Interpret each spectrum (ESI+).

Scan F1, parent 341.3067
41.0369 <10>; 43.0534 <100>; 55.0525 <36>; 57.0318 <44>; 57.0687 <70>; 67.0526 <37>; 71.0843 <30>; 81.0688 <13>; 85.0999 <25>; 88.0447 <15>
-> Likely formula C21H40O3 ([M+H]+, ion C21H41O3+). (p = 0.74). Eluted at 550 s.
Peak formulas, by exact mass: m/z 43.0534 C3H7+ | m/z 57.0687 C4H9+ | m/z 71.0843 C5H11+ | m/z 81.0688 C6H9+ | m/z 85.0999 C6H13+
Chance of each structure for C21H40O3 [M+H]+: Glycidyl stearate, CCCCCCCCCCCCCCCCCC(=O)OCC1CO1: 0.33 | oxiran-2-ylmethyl 16-methylheptadecanoate, CC(C)CCCCCCCCCCCCCCC(=O)OCC1CO1: 0.04 | oxiran-2-ylmethyl 2-octyldecanoate, CCCCCCCCC(CCCCCCCC)C(=O)OCC1CO1: 0.04 | something else: 0.59

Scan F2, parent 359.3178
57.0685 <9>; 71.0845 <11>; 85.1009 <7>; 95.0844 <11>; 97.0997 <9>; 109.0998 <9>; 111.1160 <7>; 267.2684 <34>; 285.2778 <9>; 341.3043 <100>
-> Likely the lipid MG 18:0 (C21H42O4, [M+H]+). (p = 0.75). Eluted at 547 s.
Peak formulas, by exact mass: m/z 57.0685 C4H9+ | m/z 71.0845 C5H11+ | m/z 85.1009 C6H13+ | m/z 95.0844 C7H11+ | m/z 97.0997 C7H13+ | m/z 109.0998 C8H13+ | m/z 111.1160 C8H15+ | m/z 285.2778 C18H37O2+ | m/z 341.3043 C21H41O3+

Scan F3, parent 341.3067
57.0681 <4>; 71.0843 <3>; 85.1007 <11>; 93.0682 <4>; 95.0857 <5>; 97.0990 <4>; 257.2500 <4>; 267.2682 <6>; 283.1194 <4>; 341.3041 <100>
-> The ion is C21H41O3+. Eluted at 551 s.

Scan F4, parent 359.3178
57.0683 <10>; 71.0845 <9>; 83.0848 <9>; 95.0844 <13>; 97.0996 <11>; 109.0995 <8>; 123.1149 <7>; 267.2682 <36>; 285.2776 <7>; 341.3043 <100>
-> Likely the lipid MG 18:0 (C21H42O4, [M+H]+). (p = 0.75). Eluted at 546 s.
Peak formulas, by exact mass: m/z 71.0845 C5H11+ | m/z 83.0848 C6H11+ | m/z 95.0844 C7H11+ | m/z 97.0996 C7H13+ | m/z 109.0995 C8H13+ | m/z 285.2776 C18H37O2+ | m/z 341.3043 C21H41O3+

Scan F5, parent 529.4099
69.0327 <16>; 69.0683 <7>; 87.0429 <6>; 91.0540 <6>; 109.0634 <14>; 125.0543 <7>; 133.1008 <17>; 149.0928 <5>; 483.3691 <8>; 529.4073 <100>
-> Low-mass fragments fit 133.1008 C10H13+, 91.0540 C7H7+, 87.0429 C4H7O2+. Formula: undetermined. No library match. Eluted at 546 s.

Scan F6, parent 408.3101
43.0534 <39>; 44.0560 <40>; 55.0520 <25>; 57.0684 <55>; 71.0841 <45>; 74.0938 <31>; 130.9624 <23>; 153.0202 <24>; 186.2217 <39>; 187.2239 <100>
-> Low-mass fragments fit 43.0534 C3H7+. Formula: undetermined. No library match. Eluted at 543 s.

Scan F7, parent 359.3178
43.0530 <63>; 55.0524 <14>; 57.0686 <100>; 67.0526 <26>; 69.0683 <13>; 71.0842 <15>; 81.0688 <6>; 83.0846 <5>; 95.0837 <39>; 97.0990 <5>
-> The ion is C21H43O4+. This scan alone may not settle the call. (p = 0.98). Eluted at 550 s.
Peak formulas, by exact mass: m/z 43.0530 C3H7+ | m/z 57.0686 C4H9+ | m/z 71.0842 C5H11+ | m/z 81.0688 C6H9+ | m/z 83.0846 C6H11+

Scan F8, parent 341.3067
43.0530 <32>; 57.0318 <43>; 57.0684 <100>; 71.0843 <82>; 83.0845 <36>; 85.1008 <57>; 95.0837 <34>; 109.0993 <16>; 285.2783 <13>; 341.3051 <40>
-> The ion is C21H41O3+. Likely class: Glycerolipids. (p = 1.00). Eluted at 550 s.
Peak formulas, by exact mass: m/z 43.0530 C3H7+ | m/z 71.0843 C5H11+ | m/z 83.0845 C6H11+ | m/z 85.1008 C6H13+ | m/z 285.2783 C18H37O2+ | m/z 341.3051 C21H41O3+ (precursor)

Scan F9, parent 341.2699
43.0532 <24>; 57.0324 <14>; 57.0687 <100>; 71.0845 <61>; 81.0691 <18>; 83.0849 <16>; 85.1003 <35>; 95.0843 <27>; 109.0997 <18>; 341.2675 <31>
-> The ion is C20H37O4+. This scan alone may not settle the call. (p = 0.93). Eluted at 544 s.
Peak formulas, by exact mass: m/z 43.0532 C3H7+ | m/z 57.0324 C3H5O+ | m/z 57.0687 C4H9+ | m/z 71.0845 C5H11+ | m/z 81.0691 C6H9+ | m/z 83.0849 C6H11+ | m/z 85.1003 C6H13+ | m/z 95.0843 C7H11+ | m/z 109.0997 C8H13+ | m/z 341.2675 C20H37O4+ (precursor)

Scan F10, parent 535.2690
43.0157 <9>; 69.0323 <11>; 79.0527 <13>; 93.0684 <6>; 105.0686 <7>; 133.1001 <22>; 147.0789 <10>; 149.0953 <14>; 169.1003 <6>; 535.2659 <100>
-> Likely formula C30H40O7 ([M+Na]+, ion C30H40NaO7+). (p = 0.74). Eluted at 550 s.
Peak formulas, by exact mass: m/z 69.0323 C4H5O+ | m/z 93.0684 C7H9+ | m/z 105.0686 C8H9+ | m/z 133.1001 C10H13+ | m/z 147.0789 C10H11O+ | m/z 149.0953 C10H13O+ | m/z 169.1003 C13H13+ | m/z 535.2659 C30H40NaO7+ (precursor)
Chance of each structure for C30H40O7 [M+Na]+: CC(=O)OC1C2C(C)(C)C(=O)C=CC2(C)C2CCC3(C)C(=CCC3C3COC(=O)C3)C2(C)C1OC(C)=O: 0.21 | CC(=CC(O)CC(C)C1CC(=O)C2(C)C3=C(C(=O)CC12C)C1(C)CCC(=O)C(C)(C)C1CC3=O)C(=O)O: 0.06 | CCCC=CC=CC=CC(=O)OC12CC(C)C34C=C(C)C(O)C3(O)C(O)C(CO)=CC(C4=O)C1C2(C)C: 0.06 | CCCC=CC=CC=CC(=O)OCC1(C)C2CC(C)C34C=C(C)C(O)C3(O)C(O)C(CO)=CC(C4=O)C21: 0.03 | something else: 0.64

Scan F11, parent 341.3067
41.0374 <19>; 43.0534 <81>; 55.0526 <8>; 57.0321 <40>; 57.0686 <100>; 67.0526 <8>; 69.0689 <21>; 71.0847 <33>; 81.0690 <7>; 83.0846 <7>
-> Likely formula C21H40O3 ([M+H]+, ion C21H41O3+). (p = 0.75). Eluted at 548 s.
Peak formulas, by exact mass: m/z 41.0374 C3H5+ | m/z 43.0534 C3H7+ | m/z 57.0686 C4H9+ | m/z 69.0689 C5H9+ | m/z 71.0847 C5H11+ | m/z 81.0690 C6H9+ | m/z 83.0846 C6H11+
Chance of each structure for C21H40O3 [M+H]+: Glycidyl stearate, CCCCCCCCCCCCCCCCCC(=O)OCC1CO1: 0.33 | oxiran-2-ylmethyl 16-methylheptadecanoate, CC(C)CCCCCCCCCCCCCCC(=O)OCC1CO1: 0.04 | oxiran-2-ylmethyl 2-octyldecanoate, CCCCCCCCC(CCCCCCCC)C(=O)OCC1CO1: 0.04 | something else: 0.59

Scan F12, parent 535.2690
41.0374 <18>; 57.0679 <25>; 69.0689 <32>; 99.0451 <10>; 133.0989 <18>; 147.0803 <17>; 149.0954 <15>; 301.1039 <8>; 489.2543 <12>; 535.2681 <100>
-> Low-mass fragments fit 149.0954 C10H13O+, 69.0689 C5H9+. Formula: undetermined. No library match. Eluted at 551 s.

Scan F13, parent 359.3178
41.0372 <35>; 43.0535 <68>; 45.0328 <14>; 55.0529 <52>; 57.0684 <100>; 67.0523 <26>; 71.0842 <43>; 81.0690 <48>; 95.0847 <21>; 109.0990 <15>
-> The ion is C21H43O4+. Likely class: Glycerolipids. This scan alone may not settle the call. (p = 0.98). Eluted at 551 s.
Peak formulas, by exact mass: m/z 43.0535 C3H7+ | m/z 45.0328 C2H5O+ | m/z 55.0529 C4H7+ | m/z 71.0842 C5H11+ | m/z 81.0690 C6H9+ | m/z 95.0847 C7H11+

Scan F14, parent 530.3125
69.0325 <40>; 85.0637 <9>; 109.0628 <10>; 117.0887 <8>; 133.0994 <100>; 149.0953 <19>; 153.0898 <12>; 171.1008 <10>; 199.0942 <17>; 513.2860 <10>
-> Tentative composition C30H44NO7+. This ion alone may not settle the call. (p = 0.77). Eluted at 549 s.
Peak formulas, by exact mass: m/z 69.0325 C4H5O+ | m/z 85.0637 C5H9O+ | m/z 133.0994 C10H13+ | m/z 149.0953 C10H13O+ | m/z 153.0898 C9H13O2+ | m/z 171.1008 C9H15O3+ | m/z 199.0942 C10H15O4+

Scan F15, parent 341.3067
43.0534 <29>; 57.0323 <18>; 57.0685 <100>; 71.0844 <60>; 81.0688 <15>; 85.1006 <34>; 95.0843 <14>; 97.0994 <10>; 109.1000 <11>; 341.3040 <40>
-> Likely the lipid MG 18:0 (C21H42O4, [M+H-H2O]+). (p = 0.80). Eluted at 546 s.
Peak formulas, by exact mass: m/z 43.0534 C3H7+ | m/z 57.0323 C3H5O+ | m/z 57.0685 C4H9+ | m/z 71.0844 C5H11+ | m/z 81.0688 C6H9+ | m/z 85.1006 C6H13+ | m/z 95.0843 C7H11+ | m/z 109.1000 C8H13+ | m/z 341.3040 C21H41O3+ (precursor)

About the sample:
Organism or sample type: Aspergillus parvulus
Instrument: 6545 Q-TOF LC/MS
Study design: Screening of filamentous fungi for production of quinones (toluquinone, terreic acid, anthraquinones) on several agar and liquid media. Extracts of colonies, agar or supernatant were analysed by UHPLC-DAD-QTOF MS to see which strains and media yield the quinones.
Setting: agar plate screening
Strain: IBT 22039
Medium: malt extract autolysate agar
Project: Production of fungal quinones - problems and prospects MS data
